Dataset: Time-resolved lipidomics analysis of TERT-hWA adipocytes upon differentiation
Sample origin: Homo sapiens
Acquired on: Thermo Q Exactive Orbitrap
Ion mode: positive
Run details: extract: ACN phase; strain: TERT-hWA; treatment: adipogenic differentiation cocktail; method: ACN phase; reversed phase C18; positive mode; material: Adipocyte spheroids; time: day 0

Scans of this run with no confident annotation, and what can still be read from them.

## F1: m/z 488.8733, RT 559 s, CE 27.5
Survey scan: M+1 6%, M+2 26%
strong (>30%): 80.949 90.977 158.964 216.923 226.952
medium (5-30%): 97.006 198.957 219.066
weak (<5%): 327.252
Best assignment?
Likely inorganic or metal-containing ion. Confidence 0.80.

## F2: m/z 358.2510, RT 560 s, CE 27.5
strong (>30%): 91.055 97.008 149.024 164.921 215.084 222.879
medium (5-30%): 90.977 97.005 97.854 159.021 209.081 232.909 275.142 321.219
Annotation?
Low-mass fragments fit 91.055 C7H7+. Possible markers: 91.055 (benzyl or tropylium). The spectrum may be mixed.

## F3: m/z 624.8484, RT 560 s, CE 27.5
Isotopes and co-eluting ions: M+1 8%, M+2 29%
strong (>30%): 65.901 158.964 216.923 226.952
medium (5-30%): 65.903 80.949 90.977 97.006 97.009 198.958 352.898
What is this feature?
Likely inorganic or metal-containing ion. Confidence 0.80.

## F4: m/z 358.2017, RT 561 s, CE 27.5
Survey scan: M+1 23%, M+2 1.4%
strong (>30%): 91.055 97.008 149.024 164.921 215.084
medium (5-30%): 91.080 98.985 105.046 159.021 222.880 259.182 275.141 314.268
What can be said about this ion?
Ion formula probably C21H28NO4+. This spectrum alone may not be enough to confirm it. Much of the strong signal is not assigned to this ion.

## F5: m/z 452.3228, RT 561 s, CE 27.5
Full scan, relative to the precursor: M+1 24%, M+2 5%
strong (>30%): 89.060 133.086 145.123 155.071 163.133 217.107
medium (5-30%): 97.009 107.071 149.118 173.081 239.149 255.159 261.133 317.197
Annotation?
Likely Bis[2-(2-butoxyethoxy)ethyl] hexandioate, CCCCOCCOCCOC(=O)CCCCC(=O)OCCOCCOCCCC (C22H42O8, [M+NH4]+). Confidence 0.71.
Ranked candidates for C22H42O8 [M+NH4]+: 71% Bis[2-(2-butoxyethoxy)ethyl] hexandioate, CCCCOCCOCCOC(=O)CCCCC(=O)OCCOCCOCCCC | 29% not listed

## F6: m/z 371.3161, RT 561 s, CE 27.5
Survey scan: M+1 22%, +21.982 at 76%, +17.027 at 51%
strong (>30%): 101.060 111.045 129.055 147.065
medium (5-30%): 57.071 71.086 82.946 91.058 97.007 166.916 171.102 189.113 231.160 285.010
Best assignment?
Likely Di(2-ethylhexyl) adipate, CCCCC(CC)COC(=O)CCCCC(=O)OCC(CC)CCCC (C22H42O4, [M+H]+). Class: Fatty Acyls. Confidence 0.86.
Ranked candidates for C22H42O4 [M+H]+: 86% Di(2-ethylhexyl) adipate, CCCCC(CC)COC(=O)CCCCC(=O)OCC(CC)CCCC | 14% not listed

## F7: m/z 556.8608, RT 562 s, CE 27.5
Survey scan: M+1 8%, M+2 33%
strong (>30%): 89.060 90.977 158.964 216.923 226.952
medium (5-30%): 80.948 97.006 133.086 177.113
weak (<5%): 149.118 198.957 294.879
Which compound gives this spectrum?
Likely inorganic or metal-containing ion. Confidence 0.80.

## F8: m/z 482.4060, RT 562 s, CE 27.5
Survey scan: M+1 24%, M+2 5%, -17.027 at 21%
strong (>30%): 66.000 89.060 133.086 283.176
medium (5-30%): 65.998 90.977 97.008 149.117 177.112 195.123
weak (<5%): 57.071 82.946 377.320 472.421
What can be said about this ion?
Likely formula C25H52O7 ([M+NH4]+, ion C25H56NO7+). Class: Organooxygen compounds. Confidence 0.86.
Ranked candidates for C25H52O7 [M+NH4]+: 27% CCCCCCCCCCCCCOCCOCCOCCOCCOCCOCCO | 8% CCCCCCCCCCCC(C)OCCOCCOCCOCCOCCOCCO (in silico) | 65% not listed

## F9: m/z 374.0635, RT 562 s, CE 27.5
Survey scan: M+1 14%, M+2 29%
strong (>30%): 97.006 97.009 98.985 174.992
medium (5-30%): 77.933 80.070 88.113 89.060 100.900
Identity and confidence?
Likely inorganic or metal-containing ion. A better scan would help confirm this. Confidence 0.78.

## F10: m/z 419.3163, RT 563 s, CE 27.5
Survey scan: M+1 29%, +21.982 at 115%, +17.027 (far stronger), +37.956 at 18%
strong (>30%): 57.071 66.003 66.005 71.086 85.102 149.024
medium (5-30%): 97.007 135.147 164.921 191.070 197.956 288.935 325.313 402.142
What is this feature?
Likely formula C26H42O4 ([M+H]+, ion C26H43O4+). Class: Benzene and substituted derivatives. A better scan would help confirm this. Confidence 0.74.
Ranked candidates for C26H42O4 [M+H]+: 24% Diisononyl phthalate, CC(C)CCCCCCOC(=O)c1ccccc1C(=O)OCCCCCCC(C)C | 8% Octyl decyl phthalate, CCCCCCCCCCOC(=O)c1ccccc1C(=O)OCCCCCCCC | 5% Dinonyl phthalate, CCCCCCCCCOC(=O)c1ccccc1C(=O)OCCCCCCCCC | 4% Bis(3,5,5-trimethylhexyl) phthalate, CC(CCOC(=O)c1ccccc1C(=O)OCCC(C)CC(C)(C)C)CC(C)(C)C | 3% bis(4,5-dimethylheptyl) benzene-1,2-dicarboxylate, CCC(C)C(C)CCCOC(=O)c1ccccc1C(=O)OCCCC(C)C(C)CC | 56% not listed

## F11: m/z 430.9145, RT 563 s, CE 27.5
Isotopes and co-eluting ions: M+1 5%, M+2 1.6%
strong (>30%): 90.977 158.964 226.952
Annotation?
Probably not a sample metabolite as such: salt cluster ion, C6H6O12Na7+. Confidence 0.84.

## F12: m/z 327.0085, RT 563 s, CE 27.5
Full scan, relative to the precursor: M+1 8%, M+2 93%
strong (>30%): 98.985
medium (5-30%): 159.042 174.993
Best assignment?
Ion formula probably C9H19Cl3O4P+.

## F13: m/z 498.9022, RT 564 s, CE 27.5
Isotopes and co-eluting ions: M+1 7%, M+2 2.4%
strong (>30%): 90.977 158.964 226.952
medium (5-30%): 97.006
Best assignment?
Probably not a sample metabolite as such: salt cluster ion, C7H3O10F6Na6+. Confidence 0.96.

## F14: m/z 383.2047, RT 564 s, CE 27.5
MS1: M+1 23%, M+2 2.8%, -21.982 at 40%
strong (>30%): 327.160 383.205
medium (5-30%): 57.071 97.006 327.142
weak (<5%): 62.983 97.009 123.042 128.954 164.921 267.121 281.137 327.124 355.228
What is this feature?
The ion is C18H32NaO7+.

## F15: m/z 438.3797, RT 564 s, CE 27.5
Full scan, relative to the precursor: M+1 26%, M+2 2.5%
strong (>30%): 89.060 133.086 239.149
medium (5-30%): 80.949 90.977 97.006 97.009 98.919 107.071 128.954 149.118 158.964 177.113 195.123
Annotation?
Likely formula C23H48O6 ([M+NH4]+, ion C23H52NO6+). Class: Organooxygen compounds. Confidence 0.85.
Ranked candidates for C23H48O6 [M+NH4]+: 13% 2-[2-[2-[2-(2-tridecoxyethoxy)ethoxy]ethoxy]ethoxy]ethanol, CCCCCCCCCCCCCOCCOCCOCCOCCOCCO | 8% CCCCCCCCCCCC(C)OCCOCCOCCOCCOCCO (in silico) | 3% CCCCCCCC(CCCCC)OCCOCCOCCOCCOCCO | 76% not listed

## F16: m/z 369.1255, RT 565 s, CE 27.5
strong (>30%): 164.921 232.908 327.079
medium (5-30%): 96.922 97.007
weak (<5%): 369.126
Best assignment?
Ion formula probably C21H22O4P+. This spectrum alone may not be enough to confirm it. Confidence 0.76. The spectrum may be mixed.
Ranked candidates for C21H21O4P [M+H]+: 12% 2-Isopropylphenyl diphenyl phosphate, CC(C)c1ccccc1OP(=O)(Oc1ccccc1)Oc1ccccc1 | 88% not listed

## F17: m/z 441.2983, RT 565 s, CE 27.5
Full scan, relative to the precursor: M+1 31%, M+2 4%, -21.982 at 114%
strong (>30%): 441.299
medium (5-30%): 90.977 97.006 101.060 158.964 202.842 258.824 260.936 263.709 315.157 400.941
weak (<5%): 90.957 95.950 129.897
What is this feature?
The ion is C26H42NaO4+. A better scan would help confirm this.

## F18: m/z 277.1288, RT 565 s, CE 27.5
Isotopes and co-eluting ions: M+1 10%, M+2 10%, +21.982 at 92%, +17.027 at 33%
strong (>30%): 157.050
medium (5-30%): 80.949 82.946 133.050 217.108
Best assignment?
Likely Triethyl citrate, CCOC(=O)CC(O)(CC(=O)OCC)C(=O)OCC (C12H20O7, [M+H]+). Class: Carboxylic acids and derivatives. Confidence 0.88.
Ranked candidates for C12H20O7 [M+H]+: 88% Triethyl citrate, CCOC(=O)CC(O)(CC(=O)OCC)C(=O)OCC | 12% not listed

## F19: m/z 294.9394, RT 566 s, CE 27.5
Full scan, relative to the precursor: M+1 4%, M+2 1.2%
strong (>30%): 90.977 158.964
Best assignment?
Likely inorganic or metal-containing ion. Confidence 0.80.

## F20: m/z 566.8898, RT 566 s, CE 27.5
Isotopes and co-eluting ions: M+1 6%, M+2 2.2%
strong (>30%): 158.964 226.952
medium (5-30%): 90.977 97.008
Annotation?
Likely inorganic or metal-containing ion. Confidence 0.80.

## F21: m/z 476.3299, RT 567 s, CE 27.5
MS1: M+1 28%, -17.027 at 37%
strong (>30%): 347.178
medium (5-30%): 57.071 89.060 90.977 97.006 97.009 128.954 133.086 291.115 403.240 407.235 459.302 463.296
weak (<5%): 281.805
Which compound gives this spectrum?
[M+NH4]+ of C28H43O3P; best candidate, uncertain: bis(2,4-ditert-butylphenyl) hydrogen phosphite, CC(C)(C)c1ccc(OP(O)Oc2ccc(C(C)(C)C)cc2C(C)(C)C)c(C(C)(C)C)c1. Class: Benzene and substituted derivatives. Confidence 0.54.
Ranked candidates for C28H43O3P [M+NH4]+: 54% bis(2,4-ditert-butylphenyl) hydrogen phosphite, CC(C)(C)c1ccc(OP(O)Oc2ccc(C(C)(C)C)cc2C(C)(C)C)c(C(C)(C)C)c1 | 46% not listed

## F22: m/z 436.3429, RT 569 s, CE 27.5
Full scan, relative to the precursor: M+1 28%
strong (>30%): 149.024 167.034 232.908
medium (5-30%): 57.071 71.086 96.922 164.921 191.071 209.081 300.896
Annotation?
Tentatively Diisononyl phthalate, CC(C)CCCCCCOC(=O)c1ccccc1C(=O)OCCCCCCC(C)C or a related isomer (C26H42O4, [M+NH4]+). Class: Benzene and substituted derivatives. Confidence 0.68.
Ranked candidates for C26H42O4 [M+NH4]+: 27% Diisononyl phthalate, CC(C)CCCCCCOC(=O)c1ccccc1C(=O)OCCCCCCC(C)C | 3% 3-O-pentadecyl 1-O-propyl benzene-1,3-dicarboxylate, CCCCCCCCCCCCCCCOC(=O)c1cccc(C(=O)OCCC)c1 | 3% Dinonyl phthalate, CCCCCCCCCOC(=O)c1ccccc1C(=O)OCCCCCCCCC | 3% Octyl decyl phthalate, CCCCCCCCCCOC(=O)c1ccccc1C(=O)OCCCCCCCC | 64% not listed

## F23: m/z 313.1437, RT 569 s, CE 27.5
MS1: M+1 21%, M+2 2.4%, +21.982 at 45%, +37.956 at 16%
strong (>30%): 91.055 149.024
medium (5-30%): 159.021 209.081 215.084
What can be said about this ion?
[M+H]+ of C19H20O4; probably Benzyl butyl phthalate, CCCCOC(=O)c1ccccc1C(=O)OCc1ccccc1 or a near isomer. Class: Benzene and substituted derivatives. Confidence 0.83.
Ranked candidates for C19H20O4 [M+H]+: 83% Benzyl butyl phthalate, CCCCOC(=O)c1ccccc1C(=O)OCc1ccccc1 | 17% not listed

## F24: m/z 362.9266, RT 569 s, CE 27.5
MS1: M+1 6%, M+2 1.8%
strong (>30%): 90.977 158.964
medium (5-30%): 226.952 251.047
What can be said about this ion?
Probably not a sample metabolite as such: salt cluster ion, C5H5O10Na6+. Confidence 0.94.

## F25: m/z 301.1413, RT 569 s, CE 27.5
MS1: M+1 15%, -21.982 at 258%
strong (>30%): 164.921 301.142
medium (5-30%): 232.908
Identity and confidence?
The ion is C16H22NaO4+. Another ion of the same compound would help confirm this. Much of the strong signal is not assigned to this ion.

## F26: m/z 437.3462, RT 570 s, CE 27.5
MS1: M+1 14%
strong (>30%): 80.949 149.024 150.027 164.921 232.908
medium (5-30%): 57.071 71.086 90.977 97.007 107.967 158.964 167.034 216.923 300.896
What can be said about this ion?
The ion is C26H46NO4+. The selected precursor is its M+1 isotope peak.

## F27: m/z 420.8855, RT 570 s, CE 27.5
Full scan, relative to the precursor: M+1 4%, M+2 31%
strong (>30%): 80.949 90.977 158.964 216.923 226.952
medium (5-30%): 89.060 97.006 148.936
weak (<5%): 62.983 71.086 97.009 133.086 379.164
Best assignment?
Likely inorganic or metal-containing ion. Confidence 0.80.

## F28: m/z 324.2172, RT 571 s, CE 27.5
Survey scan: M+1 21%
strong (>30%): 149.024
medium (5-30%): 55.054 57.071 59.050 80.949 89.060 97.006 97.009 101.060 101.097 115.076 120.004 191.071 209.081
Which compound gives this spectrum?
Likely formula C18H26O4 ([M+NH4]+, ion C18H30NO4+). Class: Benzene and substituted derivatives. Confidence 0.73.
Ranked candidates for C18H26O4 [M+NH4]+: 16% 2-O-heptyl 1-O-propyl benzene-1,2-dicarboxylate, CCCCCCCOC(=O)c1ccccc1C(=O)OCCC | 6% CCCOC(=O)c1ccccc1C(=O)OC(C(C)C)C(C)C | 5% 4-O-heptyl 1-O-propyl benzene-1,4-dicarboxylate, CCCCCCCOC(=O)c1ccc(C(=O)OCCC)cc1 | 3% 3-O-heptyl 1-O-propyl benzene-1,3-dicarboxylate, CCCCCCCOC(=O)c1cccc(C(=O)OCCC)c1 | 70% not listed

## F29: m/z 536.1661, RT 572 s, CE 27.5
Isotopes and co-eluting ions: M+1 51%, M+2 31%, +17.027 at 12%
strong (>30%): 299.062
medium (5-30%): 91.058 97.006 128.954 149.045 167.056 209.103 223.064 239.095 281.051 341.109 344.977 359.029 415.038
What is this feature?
Likely siloxane background ion. Confidence 0.95.
